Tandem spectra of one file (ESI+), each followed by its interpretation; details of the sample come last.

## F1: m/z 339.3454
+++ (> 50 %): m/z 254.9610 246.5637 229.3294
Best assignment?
Best ion formula, uncertain: C22H44NO+. The selected precursor is its M+1 isotope peak. Retention 19 s. Collision energy 25.

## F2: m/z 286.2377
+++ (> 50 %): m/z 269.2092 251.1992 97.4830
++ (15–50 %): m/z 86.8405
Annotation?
The ion is C16H32NO3+. A better scan would help confirm this. Retention 25 s. Collision energy 25.

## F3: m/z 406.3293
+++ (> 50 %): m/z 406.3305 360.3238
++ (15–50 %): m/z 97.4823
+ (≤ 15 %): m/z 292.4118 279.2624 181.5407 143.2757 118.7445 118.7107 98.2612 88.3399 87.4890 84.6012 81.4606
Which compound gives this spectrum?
Best ion formula, uncertain: C23H45NNaO3+. A better scan would help confirm this. Retention 20 s. Collision energy 25.

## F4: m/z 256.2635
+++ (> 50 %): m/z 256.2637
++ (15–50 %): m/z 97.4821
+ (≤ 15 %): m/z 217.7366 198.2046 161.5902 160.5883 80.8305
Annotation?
The ion is C16H34NO+. A better scan would help confirm this. Retention 25 s. Collision energy 25.

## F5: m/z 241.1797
+++ (> 50 %): m/z 223.1683 113.0966 [C7H13O+] 81.0706 [C6H9+]
++ (15–50 %): m/z 177.1645 [C13H21+] 170.0628 135.1171 [C10H15+] 99.9582
Identity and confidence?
Best ion formula, uncertain: C14H25O3+. (p = 0.71) The spectrum may be mixed. Retention 27 s. Collision energy 25.

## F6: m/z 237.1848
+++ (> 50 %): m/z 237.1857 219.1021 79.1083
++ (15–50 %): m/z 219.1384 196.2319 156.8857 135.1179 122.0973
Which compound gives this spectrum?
The ion is C15H25O2+. A better scan would help confirm this. Some main peaks are unassigned, so the spectrum may be mixed. The spectrum may be mixed. Retention 26 s. Collision energy 25.

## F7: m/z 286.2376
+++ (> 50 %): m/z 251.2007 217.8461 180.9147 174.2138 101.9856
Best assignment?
Best ion formula, uncertain: C16H32NO3+. Some main peaks are unassigned, so the spectrum may be mixed. Retention 33 s. Collision energy 25.

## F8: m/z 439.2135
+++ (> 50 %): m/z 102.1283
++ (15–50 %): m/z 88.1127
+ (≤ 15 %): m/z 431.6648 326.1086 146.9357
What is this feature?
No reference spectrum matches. Formula: undetermined. Low-mass fragments fit 102.1283 C6H16N+, 88.1127 C5H14N+. Retention 19 s. Collision energy 25.

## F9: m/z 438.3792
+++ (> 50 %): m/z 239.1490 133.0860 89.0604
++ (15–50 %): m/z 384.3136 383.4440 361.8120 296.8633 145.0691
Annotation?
Best ion formula, uncertain: C23H52NO6+. Retention 23 s. Collision energy 25.

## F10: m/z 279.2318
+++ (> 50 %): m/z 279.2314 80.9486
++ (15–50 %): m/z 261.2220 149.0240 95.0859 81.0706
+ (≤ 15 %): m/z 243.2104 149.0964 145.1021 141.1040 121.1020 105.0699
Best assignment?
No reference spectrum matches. Formula: undetermined. Low-mass fragments fit 149.0964 C10H13O+, 121.1020 C9H13+, 105.0699 C8H9+, 95.0859 C7H11+, 81.0706 C6H9+. The spectrum may be mixed. Retention 20 s. Collision energy 25.

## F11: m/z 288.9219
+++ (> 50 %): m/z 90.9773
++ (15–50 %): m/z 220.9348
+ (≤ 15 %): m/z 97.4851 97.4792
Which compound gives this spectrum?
Likely inorganic or metal-containing ion. A better scan would help confirm this. (p = 0.78). Retention 24 s. Collision energy 25.

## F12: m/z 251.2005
+++ (> 50 %): m/z 251.2008 [C16H27O2+ precursor] 241.9874
++ (15–50 %): m/z 233.1907 [C16H25O+] 223.9771 215.1796 [C16H23+] 149.0958 [C10H13O+] 135.1172 [C10H15+] 133.1018 [C10H13+] 121.1016 [C9H13+] 119.0858 [C9H11+] 113.0965 [C7H13O+] 107.0862 [C8H11+] 97.0655 [C6H9O+] 95.0862 [C7H11+] 81.0705 [C6H9+]
+ (≤ 15 %): m/z 175.1492 [C13H19+] 167.1432 [C11H19O+] 161.1329 [C12H17+] 149.1329 [C11H17+] 147.1171 [C11H15+] 135.0807 [C9H11O+] 131.0855 [C10H11+] 109.1018 [C8H13+] 105.0702 [C8H9+] 93.0705 [C7H9+] 85.0653 [C5H9O+] 83.0864 [C6H11+] 79.0550 [C6H7+]
Which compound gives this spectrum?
The ion is C16H27O2+. (p = 0.91). Retention 21 s. Collision energy 25.

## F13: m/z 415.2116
+++ (> 50 %): m/z 119.0859 [C9H11+]
+ (≤ 15 %): m/z 220.9357 166.3992 97.4806
What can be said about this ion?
Best ion formula, uncertain: C24H31O6+. A better scan would help confirm this. (p = 0.90). Retention 20 s. Collision energy 25.
Possible structures (probability): Schizandrin, COc1cc2c(c(OC)c1OC)-c1c(cc(OC)c(OC)c1OC)CC(C)(O)C(C)C2 as [M+H-H2O]+: 28% | Dimethyldibenzylidene sorbitol, Cc1ccc(C2OC3COC(c4ccc(C)c(C)c4)OC3C(C(O)CO)O2)cc1C as [M+H]+: 5% | CCc1ccc(C2OC3COC(c4ccc(CC)cc4)OC3C(C(O)CO)O2)cc1 as [M+H]+: 3% | not listed: 64%

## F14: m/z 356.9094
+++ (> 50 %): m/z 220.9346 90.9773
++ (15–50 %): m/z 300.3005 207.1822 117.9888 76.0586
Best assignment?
Likely inorganic or metal-containing ion. A better scan would help confirm this. (p = 0.78). Retention 22 s. Collision energy 25.

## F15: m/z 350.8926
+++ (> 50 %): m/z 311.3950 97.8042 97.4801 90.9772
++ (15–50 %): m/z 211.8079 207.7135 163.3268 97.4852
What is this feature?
Likely inorganic or metal-containing ion. A better scan would help confirm this. (p = 0.78). Retention 23 s. Collision energy 25.

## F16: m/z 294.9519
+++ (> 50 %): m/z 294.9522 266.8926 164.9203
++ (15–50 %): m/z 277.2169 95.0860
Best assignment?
Likely inorganic or metal-containing ion. A better scan would help confirm this. (p = 0.78) The spectrum may be mixed. Retention 21 s. Collision energy 25.

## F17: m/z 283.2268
+++ (> 50 %): m/z 265.2161 89.0603
++ (15–50 %): m/z 247.1713 170.0838 135.9040 133.0865 123.1174 [C9H15+] 109.1014 [C8H13+] 95.0859 [C7H11+] 81.0707 [C6H9+]
What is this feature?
Best ion formula, uncertain: C17H31O3+. (p = 0.88) The spectrum may be mixed. Retention 32 s. Collision energy 25.

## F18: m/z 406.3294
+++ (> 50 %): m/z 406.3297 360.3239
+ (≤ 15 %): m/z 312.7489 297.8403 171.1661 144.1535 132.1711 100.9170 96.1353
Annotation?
Best ion formula, uncertain: C23H45NNaO3+. Retention 28 s. Collision energy 25.

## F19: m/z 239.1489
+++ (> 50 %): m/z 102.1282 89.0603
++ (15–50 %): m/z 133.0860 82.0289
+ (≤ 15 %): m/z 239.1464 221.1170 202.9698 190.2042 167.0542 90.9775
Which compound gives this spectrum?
[M+H]+ of C10H22O6; best candidate, uncertain: pentaethylene glycol, OCCOCCOCCOCCOCCO. The spectrum may be mixed. Retention 25 s. Collision energy 25.

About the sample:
Sample origin: Homo sapiens
Instrument: Thermo Q Exactive Orbitrap
This injection: medium: DMEM with 10% fetal bovine serum; method: positive ion mode; extract: methanol-chloroform lipid extraction; strain: RCC4; genotype: STBD1 knockdown (shSTBD1); material: renal cancer cells
Project: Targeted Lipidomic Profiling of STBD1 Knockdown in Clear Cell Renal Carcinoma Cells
